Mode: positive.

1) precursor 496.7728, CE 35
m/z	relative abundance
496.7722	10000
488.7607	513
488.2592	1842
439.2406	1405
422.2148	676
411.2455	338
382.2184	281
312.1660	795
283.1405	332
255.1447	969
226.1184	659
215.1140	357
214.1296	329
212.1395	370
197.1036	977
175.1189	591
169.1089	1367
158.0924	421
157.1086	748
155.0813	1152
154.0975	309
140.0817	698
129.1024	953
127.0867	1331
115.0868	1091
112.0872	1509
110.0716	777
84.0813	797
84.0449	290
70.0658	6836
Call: Fragments with one fitting formula: 169.1089 C7H13N4O+, 127.0867 C6H11N2O+, 112.0872 C5H10N3+.

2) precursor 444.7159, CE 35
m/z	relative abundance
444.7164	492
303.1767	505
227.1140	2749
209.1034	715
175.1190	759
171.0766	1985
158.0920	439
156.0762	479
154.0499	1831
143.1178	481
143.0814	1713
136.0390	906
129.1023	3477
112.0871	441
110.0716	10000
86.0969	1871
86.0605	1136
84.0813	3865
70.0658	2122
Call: Fragments with one fitting formula: 129.1023 C6H13N2O+, 110.0716 C5H8N3+, 84.0813 C5H10N+. Commonly read as 110.0716 (histidine immonium), 84.0813 (lysine or pipecolate immonium), though other structures fit.

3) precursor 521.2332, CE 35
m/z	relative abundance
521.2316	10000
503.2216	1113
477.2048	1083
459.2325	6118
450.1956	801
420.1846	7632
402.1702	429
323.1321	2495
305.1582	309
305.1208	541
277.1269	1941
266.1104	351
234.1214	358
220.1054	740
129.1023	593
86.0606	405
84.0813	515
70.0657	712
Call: Ion C21H34N6NaO8+, likely [M+Na]+ of C21H34N6O8; structure open. Likely class: Polypeptides. Another ion of the same compound would help confirm this. Confidence 0.92.

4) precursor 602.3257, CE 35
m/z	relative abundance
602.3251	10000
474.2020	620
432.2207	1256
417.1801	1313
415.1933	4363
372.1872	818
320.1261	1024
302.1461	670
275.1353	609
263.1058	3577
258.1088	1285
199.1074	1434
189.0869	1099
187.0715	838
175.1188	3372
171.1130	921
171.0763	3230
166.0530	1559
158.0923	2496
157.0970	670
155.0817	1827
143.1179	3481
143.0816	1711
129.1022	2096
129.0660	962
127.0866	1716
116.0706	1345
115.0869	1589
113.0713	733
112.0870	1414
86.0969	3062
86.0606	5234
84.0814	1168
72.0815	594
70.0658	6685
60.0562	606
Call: Ion C24H44N9O9+, likely [M+H]+ of C24H43N9O9; structure open. Confidence 0.79.

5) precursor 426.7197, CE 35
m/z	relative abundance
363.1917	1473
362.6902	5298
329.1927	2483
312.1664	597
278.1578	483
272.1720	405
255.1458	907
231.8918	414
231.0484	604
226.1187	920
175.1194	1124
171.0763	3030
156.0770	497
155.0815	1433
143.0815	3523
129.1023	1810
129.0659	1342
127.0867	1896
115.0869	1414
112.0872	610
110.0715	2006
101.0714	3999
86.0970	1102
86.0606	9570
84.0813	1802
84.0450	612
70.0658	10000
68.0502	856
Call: Fragments with one fitting formula: 143.0815 C6H11N2O2+, 101.0714 C4H9N2O+, 86.0606 C4H8NO+.

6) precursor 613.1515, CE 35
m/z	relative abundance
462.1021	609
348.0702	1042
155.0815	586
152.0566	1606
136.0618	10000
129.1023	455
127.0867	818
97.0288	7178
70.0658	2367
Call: Ion C20H26N10O11P+, likely [M+H]+ of C20H25N10O11P; structure open. Confidence 0.94.
Chance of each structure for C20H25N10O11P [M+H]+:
14% Nc1nc2c(ncn2C2OC(CO)C(OP(=O)(O)OCC3OC(n4cnc5c(N)ncnc54)C(O)C3O)C2O)c(=O)[nH]1
10% Nc1nc2c(ncn2C2OC(CO)C(O)C2OP(=O)(O)OCC2OC(n3cnc4c(N)ncnc43)C(O)C2O)c(=O)[nH]1
8% Nc1nc2c(ncn2C2OC(COP(=O)(O)OC3C(CO)OC(n4cnc5c(N)ncnc54)C3O)C(O)C2O)c(=O)[nH]1
68% none of these

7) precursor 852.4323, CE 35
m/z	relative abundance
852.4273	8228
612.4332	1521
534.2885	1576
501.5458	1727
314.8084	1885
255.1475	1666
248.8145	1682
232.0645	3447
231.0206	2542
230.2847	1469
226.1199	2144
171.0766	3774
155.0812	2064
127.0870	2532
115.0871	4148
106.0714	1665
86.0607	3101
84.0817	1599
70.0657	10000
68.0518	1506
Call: Fragments with one fitting formula: 171.0766 C7H11N2O3+, 115.0871 C5H11N2O+, 70.0657 C4H8N+. Commonly read as 70.0657 (proline immonium), though other structures fit.

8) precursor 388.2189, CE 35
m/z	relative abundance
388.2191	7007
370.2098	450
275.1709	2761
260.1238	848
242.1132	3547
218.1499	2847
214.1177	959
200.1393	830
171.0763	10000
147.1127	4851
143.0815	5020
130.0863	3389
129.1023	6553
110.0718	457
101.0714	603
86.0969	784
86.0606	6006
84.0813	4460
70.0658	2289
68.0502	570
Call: Assigned ions: 171.0763 C7H11N2O3+, 147.1127 C6H15N2O2+, 143.0815 C6H11N2O2+, 129.1023 C6H13N2O+, 86.0606 C4H8NO+, 84.0813 C5H10N+. Best ion formula, uncertain: C16H30N5O6+. Confidence 0.59.

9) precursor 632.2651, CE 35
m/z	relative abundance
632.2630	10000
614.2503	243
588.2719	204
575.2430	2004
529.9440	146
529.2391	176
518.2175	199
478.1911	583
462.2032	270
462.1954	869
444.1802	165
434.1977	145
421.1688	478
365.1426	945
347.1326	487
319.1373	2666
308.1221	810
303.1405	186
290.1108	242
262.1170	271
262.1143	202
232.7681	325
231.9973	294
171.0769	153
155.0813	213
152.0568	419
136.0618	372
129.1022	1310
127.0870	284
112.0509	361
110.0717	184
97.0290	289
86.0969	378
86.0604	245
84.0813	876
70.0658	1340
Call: [M+Na]+ of C26H39N7O10; a weak lead is NCC(=O)N1CCCC1C(=O)N1CC(O)CC1C(=O)NCC(=O)N1CCCC1C(=O)N1CC(O)CC1C(=O)NCC(=O)O or something close to it. Another ion of the same compound would help confirm this. Confidence 0.57.

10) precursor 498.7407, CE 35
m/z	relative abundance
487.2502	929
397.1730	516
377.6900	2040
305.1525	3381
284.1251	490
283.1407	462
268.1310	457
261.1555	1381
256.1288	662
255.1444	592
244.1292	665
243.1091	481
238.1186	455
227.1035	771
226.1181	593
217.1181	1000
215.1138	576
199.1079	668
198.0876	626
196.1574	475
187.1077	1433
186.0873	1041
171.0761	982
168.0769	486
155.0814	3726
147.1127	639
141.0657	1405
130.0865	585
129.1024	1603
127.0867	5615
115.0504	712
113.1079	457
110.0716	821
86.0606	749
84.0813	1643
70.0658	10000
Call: Fragments with one fitting formula: 155.0814 C7H11N2O2+, 127.0867 C6H11N2O+, 84.0813 C5H10N+. Commonly read as 84.0813 (lysine or pipecolate immonium), though other structures fit.

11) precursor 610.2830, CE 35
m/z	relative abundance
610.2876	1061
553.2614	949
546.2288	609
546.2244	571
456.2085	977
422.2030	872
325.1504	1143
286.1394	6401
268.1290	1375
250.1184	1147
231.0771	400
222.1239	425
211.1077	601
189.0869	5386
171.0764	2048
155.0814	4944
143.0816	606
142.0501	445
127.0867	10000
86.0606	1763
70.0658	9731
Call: [M+H]+ of C26H39N7O10; a weak lead is NCC(=O)N1CCCC1C(=O)N1CC(O)CC1C(=O)NCC(=O)N1CCCC1C(=O)N1CC(O)CC1C(=O)NCC(=O)O or something close to it. Confidence 0.60.
Chance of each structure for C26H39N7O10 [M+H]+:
60% NCC(=O)N1CCCC1C(=O)N1CC(O)CC1C(=O)NCC(=O)N1CCCC1C(=O)N1CC(O)CC1C(=O)NCC(=O)O
40% none of these

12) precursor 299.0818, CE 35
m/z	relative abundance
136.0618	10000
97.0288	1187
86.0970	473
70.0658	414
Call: Fragments with one fitting formula: 97.0288 C5H5O2+.

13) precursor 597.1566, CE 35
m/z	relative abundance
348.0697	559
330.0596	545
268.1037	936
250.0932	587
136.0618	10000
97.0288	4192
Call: Peaks explained: 348.0697 C12H10N7O6+, 136.0618 C5H6N5+, 97.0288 C5H5O2+. [M+H]+ of C20H25N10O10P; a weak lead is Nc1ncnc2c1ncn2C1OC(COP(=O)(O)OC2C(CO)OC(n3cnc4c(N)ncnc43)C2O)C(O)C1O or something close to it. Likely class: Purine nucleotides. Confidence 0.52.
Chance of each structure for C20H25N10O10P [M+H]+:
32% Nc1ncnc2c1ncn2C1OC(COP(=O)(O)OC2C(CO)OC(n3cnc4c(N)ncnc43)C2O)C(O)C1O
10% Nc1ncnc2c1ncn2C1OC(COP(=O)(O)OC2C(O)C(CO)OC2n2cnc3c(N)ncnc32)C(O)C1O
4% Nc1ncnc2c1ncn2C1OC(COP(=O)(O)OCC2OC(n3cnc4c(N)ncnc43)C(O)C2O)C(O)C1O
4% COC1OC(n2cnc3c(N)ncnc32)C(O)C1OP(=O)(O)OCC1OC(n2cnc3c(N)ncnc32)C(O)C1O
50% none of these

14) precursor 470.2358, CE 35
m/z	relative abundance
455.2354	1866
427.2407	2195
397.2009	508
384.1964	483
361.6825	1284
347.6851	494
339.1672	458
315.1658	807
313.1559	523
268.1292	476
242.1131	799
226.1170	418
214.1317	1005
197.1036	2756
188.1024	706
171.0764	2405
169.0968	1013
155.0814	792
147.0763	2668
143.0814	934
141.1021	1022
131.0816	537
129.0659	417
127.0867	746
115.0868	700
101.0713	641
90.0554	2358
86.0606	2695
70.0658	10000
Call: Fragments with one fitting formula: 171.0764 C7H11N2O3+, 147.0763 C5H11N2O3+, 86.0606 C4H8NO+.

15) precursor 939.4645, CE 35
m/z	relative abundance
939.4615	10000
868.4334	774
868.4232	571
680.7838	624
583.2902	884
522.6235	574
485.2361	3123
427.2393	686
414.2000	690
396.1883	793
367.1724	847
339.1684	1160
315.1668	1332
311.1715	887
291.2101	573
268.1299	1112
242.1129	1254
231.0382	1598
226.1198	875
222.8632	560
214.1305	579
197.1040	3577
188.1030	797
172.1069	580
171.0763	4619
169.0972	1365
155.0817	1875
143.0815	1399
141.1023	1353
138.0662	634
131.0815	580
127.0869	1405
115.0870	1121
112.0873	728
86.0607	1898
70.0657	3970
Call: Fragments with one fitting formula: 171.0763 C7H11N2O3+, 155.0817 C7H11N2O2+, 127.0869 C6H11N2O+.
